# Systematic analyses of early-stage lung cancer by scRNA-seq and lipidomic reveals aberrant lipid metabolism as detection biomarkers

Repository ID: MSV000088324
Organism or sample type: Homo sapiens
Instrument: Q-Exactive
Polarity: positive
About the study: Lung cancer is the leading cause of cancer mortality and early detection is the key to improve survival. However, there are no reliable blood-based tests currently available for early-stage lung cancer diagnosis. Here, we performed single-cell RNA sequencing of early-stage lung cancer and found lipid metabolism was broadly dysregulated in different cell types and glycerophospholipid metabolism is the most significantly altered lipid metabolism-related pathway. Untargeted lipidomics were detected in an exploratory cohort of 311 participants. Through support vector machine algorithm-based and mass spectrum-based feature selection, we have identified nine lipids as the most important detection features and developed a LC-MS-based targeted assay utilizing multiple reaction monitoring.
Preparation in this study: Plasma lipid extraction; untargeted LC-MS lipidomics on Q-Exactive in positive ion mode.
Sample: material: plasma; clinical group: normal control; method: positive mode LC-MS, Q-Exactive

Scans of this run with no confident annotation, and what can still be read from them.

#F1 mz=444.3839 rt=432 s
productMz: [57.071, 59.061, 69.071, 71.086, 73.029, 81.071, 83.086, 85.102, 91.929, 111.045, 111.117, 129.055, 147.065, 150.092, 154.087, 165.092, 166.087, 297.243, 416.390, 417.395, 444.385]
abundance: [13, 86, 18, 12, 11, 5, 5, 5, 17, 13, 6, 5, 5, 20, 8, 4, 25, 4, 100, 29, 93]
annotation: ["C4H9+", null, "C5H9+", "C5H11+", "C3H5O2+", "C6H9+", "C6H11+", "C6H13+", null, "C6H7O2+", "C8H15+", null, null, "C9H12NO+", "C8H12NO2+", "C10H13O2+", "C9H12NO2+", null, "C28H50NO+ (loss of CO)", null, "C29H50NO2+ (precursor)"]
ID: Tentative composition C29H50NO2+. This ion alone may not settle the call. (p = 0.74)

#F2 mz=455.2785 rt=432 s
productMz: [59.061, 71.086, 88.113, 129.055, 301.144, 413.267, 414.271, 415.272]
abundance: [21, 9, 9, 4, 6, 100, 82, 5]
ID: Low-mass fragments fit 88.113 C5H14N+, 71.086 C5H11+, 59.061 C2H7N2+. No formula scored well. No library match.

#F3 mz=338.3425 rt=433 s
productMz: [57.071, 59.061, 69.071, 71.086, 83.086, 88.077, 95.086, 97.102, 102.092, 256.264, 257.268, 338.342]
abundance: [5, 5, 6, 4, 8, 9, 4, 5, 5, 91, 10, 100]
annotation: ["C4H9+", null, "C5H9+", "C5H11+", "C6H11+", "C4H10NO+", "C7H11+", "C7H13+", "C5H12NO+", "C16H34NO+ (loss of C6H10)", null, "C22H44NO+ (precursor)"]
ID: Likely N-cyclohexylhexadecanamide, CCCCCCCCCCCCCCCC(=O)NC1CCCCC1 or a close isomer (C22H43NO, [M+H]+). (p = 0.72).
Possible structures for C22H43NO [M+H]+ (probability): N-cyclohexylhexadecanamide, CCCCCCCCCCCCCCCC(=O)NC1CCCCC1, p=72% | something else, p=28%

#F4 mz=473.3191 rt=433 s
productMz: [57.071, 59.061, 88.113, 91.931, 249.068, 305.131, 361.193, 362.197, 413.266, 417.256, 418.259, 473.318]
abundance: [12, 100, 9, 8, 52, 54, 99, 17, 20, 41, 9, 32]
annotation: ["C4H9+", null, null, null, "C13H14O3P+", "C17H22O3P+ (loss of C12H24)", "C21H30O3P+ (loss of C8H16)", null, null, "C25H38O3P+ (loss of C4H8)", null, "C29H46O3P+ (precursor)"]
ID: C29H46O3P+; most likely C29H45O3P as [M+H]+. No structure assigned. Likely class: Benzene and substituted derivatives. A better scan would help confirm this. (p = 0.76).
Possible structures for C29H45O3P [M+H]+ (probability): bis(2,4-ditert-butylphenyl) methyl phosphite, COP(Oc1ccc(C(C)(C)C)cc1C(C)(C)C)Oc1ccc(C(C)(C)C)cc1C(C)(C)C, p=17% | CC(C)(C)c1ccc(OP(C)(=O)Oc2ccc(C(C)(C)C)cc2C(C)(C)C)c(C(C)(C)C)c1, p=15% | something else, p=68%

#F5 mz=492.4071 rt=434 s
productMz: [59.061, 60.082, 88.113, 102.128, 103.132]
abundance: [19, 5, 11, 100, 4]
annotation: [null, "C3H10N+", "C5H14N+", "C6H16N+", null]
ID: Tentative composition C30H54NO4+. (p = 0.65)

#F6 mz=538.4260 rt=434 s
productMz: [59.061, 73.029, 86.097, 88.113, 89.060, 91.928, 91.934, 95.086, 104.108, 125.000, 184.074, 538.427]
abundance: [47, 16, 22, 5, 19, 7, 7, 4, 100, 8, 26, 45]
annotation: [null, "C3H5O2+", "C5H12N+", "C5H14N+", null, null, null, "C7H11+", "C5H14NO+", "C2H6O4P+", null, "C28H61NO6P+ (precursor)"]
ID: Tentatively the lipid LPC O-20:0 (C28H60NO6P, [M+H]+). (p = 0.61)

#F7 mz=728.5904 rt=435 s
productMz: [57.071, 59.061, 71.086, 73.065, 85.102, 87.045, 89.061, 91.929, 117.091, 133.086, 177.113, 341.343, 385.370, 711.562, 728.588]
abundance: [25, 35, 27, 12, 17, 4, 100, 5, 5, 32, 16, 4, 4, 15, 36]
annotation: ["C4H9+", null, "C5H11+", "C4H9O+", "C6H13+", "C4H7O2+", null, null, "C6H13O2+", null, null, "C22H45O2+", "C24H49O3+", "C38H79O11+ (loss of NH3)", "C38H82NO11+ (precursor)"]
ID: Tentatively CCCCCCCCCCCCCCCCCCOCCOCCOCCOCCOCCOCCOCCOCCOCCOCCO or a related isomer (C38H78O11, [M+NH4]+). (p = 0.55).
Possible structures for C38H78O11 [M+NH4]+ (probability): CCCCCCCCCCCCCCCCCCOCCOCCOCCOCCOCCOCCOCCOCCOCCOCCO, p=55% | something else, p=45%

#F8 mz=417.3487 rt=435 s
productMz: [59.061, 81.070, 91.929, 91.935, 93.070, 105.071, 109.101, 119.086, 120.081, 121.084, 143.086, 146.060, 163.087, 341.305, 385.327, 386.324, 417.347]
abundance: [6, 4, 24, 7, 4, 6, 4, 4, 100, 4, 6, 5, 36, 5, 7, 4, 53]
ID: Low-mass fragments fit 105.071 C8H9+, 59.061 C2H7N2+. Ranked ion formulas (unconfirmed): C26H45N2O2+ (76% of fragment height). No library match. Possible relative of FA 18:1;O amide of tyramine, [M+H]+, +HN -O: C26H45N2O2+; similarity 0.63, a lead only.

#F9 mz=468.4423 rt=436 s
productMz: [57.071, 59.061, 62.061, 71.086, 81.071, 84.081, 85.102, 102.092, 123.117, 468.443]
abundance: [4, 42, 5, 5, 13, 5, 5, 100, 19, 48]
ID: Low-mass fragments fit 123.117 C9H15+, 84.081 C5H10N+, 81.071 C6H9+, 71.086 C5H11+, 62.061 C2H8NO+, 59.061 C2H7N2+. No formula scored well. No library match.

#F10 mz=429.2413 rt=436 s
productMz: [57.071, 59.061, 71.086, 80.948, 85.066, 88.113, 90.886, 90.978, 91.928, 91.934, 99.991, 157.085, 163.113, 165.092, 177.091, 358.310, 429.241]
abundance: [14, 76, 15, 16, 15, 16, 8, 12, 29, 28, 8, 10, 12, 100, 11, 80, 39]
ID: Tentative composition C24H38KO4+. A better scan would help confirm this.

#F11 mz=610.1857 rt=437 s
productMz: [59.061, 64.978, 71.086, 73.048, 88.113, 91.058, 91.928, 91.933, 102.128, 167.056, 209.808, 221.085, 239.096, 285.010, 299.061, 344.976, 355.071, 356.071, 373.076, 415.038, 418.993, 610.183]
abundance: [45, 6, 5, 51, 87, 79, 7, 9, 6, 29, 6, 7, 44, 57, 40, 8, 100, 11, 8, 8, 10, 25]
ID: Likely siloxane background ion. (p = 0.95)

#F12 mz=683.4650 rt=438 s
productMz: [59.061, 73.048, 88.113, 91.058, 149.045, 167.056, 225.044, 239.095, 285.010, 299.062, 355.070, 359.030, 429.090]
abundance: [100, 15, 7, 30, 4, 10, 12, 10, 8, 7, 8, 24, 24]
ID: Likely siloxane background ion. (p = 0.95)

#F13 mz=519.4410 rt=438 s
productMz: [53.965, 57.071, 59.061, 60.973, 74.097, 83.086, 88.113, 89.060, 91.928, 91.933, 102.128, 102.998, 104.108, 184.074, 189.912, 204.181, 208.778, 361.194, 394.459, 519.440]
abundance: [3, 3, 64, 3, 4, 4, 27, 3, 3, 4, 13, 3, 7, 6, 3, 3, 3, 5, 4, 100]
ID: Tentative composition C31H60NaO4+. This ion alone may not settle the call. Some main peaks are unassigned, so the spectrum may be mixed.

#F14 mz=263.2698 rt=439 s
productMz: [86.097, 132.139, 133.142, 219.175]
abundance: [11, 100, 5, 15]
annotation: ["C5H12N+ (loss of C9H23NO2)", "C7H18NO+ (loss of C7H17NO)", null, null]
ID: Tentative composition C14H35N2O2+. (p = 0.78)

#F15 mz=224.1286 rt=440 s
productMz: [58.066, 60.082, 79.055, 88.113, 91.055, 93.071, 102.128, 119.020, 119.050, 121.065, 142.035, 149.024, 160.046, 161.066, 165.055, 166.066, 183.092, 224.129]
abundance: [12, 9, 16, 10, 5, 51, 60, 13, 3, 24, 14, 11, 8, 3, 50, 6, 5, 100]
annotation: ["C3H8N+ (loss of C9H10O3)", "C3H10N+ (loss of C9H8O3)", "C6H7+ (loss of C6H11NO3)", "C5H14N+ (loss of C7H4O3)", "C7H7+ (loss of C5H11NO3)", "C7H9+ (loss of C5H9NO3)", null, null, "C8H7O+ (loss of C4H11NO2)", "C8H9O+ (loss of C4H9NO2)", null, null, null, null, "C9H9O3+ (loss of C3H9N)", null, null, "C12H18NO3+ (precursor)"]
ID: Ion formula C12H18NO3+; adduct and structure open. (p = 1.00)
